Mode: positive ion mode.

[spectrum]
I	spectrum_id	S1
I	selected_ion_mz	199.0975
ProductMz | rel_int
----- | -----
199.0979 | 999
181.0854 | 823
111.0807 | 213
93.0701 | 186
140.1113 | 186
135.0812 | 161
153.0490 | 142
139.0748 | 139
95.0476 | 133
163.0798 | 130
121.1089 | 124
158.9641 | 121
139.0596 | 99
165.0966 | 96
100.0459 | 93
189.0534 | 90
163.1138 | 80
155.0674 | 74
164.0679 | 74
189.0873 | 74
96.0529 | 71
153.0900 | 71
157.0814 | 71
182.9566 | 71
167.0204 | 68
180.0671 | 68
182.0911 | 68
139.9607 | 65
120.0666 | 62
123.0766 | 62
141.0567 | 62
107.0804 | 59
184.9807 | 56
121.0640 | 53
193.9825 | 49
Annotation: Losses from the precursor: CH2O2 + H2O to 135.0812. Small ions: 111.0807 C7H11O+, 93.0701 C7H9+. Observed at 1.6 min.

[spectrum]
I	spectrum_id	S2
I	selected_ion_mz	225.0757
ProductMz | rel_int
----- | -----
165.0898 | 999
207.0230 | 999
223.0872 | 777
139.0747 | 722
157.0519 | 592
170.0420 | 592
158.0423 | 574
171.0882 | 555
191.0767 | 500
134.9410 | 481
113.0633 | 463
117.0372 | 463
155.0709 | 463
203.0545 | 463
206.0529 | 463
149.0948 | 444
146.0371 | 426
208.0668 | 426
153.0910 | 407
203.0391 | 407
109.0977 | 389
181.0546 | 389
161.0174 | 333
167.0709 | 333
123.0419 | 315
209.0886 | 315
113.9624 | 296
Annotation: Tentative composition C11H13O5+. May be an in-source fragment. Observed at 1.5 min.

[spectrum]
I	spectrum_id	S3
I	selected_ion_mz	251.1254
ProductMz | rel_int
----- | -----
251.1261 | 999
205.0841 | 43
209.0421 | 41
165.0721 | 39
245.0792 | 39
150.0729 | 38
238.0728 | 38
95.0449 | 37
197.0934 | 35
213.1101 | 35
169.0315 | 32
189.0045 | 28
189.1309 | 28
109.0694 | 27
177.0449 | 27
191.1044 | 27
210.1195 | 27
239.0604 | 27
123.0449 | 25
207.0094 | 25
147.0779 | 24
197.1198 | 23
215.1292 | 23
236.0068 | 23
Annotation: Tentative composition C12H20NaO4+. Observed at 1.7 min.

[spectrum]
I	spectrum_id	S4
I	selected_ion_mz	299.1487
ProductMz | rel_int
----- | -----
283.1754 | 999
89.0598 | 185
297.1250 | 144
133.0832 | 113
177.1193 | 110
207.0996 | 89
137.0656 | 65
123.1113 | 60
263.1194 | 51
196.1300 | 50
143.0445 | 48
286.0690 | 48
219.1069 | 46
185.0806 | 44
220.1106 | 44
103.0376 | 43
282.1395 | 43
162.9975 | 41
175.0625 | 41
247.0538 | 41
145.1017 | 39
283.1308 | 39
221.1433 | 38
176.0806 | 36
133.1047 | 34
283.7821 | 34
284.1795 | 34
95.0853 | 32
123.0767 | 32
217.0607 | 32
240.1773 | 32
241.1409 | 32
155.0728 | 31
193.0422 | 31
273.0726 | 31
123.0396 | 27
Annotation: Tentative composition C15H23O6+. This spectrum alone may not be enough to confirm it. Much of the strong signal is not assigned to this ion. Observed at 1.6 min.

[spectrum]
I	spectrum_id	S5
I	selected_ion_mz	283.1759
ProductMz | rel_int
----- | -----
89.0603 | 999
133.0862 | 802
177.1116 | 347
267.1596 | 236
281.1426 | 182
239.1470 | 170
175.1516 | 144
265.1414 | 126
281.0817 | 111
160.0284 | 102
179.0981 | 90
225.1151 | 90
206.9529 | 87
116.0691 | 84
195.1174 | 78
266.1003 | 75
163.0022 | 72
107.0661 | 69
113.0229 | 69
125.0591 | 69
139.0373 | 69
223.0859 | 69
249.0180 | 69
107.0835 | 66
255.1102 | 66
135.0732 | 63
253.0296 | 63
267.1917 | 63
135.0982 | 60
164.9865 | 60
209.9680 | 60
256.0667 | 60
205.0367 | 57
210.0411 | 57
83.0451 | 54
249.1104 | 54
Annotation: Tentatively Hexaethylene glycol, OCCOCCOCCOCCOCCOCCO (C12H26O7, [M+H]+). A better scan would help confirm this. (p = 0.52). Observed at 1.6 min.
Peaks: 177.1116 C8H17O4+ | 133.0862 C6H13O3+ | 125.0591 C7H9O2+ | 113.0229 C5H5O3+ | 89.0603 C4H9O2+
Ranked candidates for C12H26O7 [M+H]+: Hexaethylene glycol, OCCOCCOCCOCCOCCOCCO (52%) | COC(COCCOCCOCCOCCO)OC (3%) | none of these (45%)

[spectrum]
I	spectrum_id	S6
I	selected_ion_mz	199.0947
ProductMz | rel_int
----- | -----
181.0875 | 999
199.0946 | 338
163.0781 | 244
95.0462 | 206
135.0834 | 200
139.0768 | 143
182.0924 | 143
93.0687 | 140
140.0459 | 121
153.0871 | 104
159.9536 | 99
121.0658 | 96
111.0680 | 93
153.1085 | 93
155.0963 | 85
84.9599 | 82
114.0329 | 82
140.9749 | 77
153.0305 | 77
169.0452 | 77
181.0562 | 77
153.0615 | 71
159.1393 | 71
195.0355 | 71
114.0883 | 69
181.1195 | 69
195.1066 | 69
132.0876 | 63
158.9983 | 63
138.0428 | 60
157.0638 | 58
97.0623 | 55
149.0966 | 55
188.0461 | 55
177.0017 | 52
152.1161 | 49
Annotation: Tentative composition C8H16NaO4+. A better scan would help confirm this. Observed at 1.7 min.

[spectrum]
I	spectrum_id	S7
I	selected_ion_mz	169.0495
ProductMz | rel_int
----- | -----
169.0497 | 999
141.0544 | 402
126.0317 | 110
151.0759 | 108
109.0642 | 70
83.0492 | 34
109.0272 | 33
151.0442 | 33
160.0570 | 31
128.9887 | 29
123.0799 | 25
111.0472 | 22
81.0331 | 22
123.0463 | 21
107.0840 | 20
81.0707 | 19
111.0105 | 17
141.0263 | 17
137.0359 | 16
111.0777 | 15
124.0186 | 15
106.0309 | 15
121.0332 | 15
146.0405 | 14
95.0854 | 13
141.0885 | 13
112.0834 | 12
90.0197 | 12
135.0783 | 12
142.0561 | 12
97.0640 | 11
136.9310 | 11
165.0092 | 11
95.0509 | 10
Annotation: Ion C8H9O4+, likely [M+H]+ of C8H8O4; structure open. (p = 0.89). Observed at 1.4 min.
Peaks: 169.0497 C8H9O4+ (precursor) | 141.0544 C7H9O3+ (loss of CO) | 126.0317 C6H6O3+• | 83.0492 C5H7O+ (loss of C3H2O3) | 81.0707 C6H9+ (loss of C2O4) | 81.0331 C5H5O+ (loss of C3H4O3)

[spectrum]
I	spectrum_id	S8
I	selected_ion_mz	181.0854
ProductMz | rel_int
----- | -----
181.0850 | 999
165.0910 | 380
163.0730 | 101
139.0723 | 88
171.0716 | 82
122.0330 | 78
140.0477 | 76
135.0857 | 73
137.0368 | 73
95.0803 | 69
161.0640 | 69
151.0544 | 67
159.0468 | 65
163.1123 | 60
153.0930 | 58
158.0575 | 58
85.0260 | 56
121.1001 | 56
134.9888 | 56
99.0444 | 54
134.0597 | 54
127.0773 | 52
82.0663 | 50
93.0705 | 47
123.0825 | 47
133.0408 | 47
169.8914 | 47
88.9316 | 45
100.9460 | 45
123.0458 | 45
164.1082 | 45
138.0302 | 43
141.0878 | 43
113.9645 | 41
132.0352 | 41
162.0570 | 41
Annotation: Ion formula C10H13O3+; adduct and structure open. A better scan would help confirm this. Observed at 1.7 min.
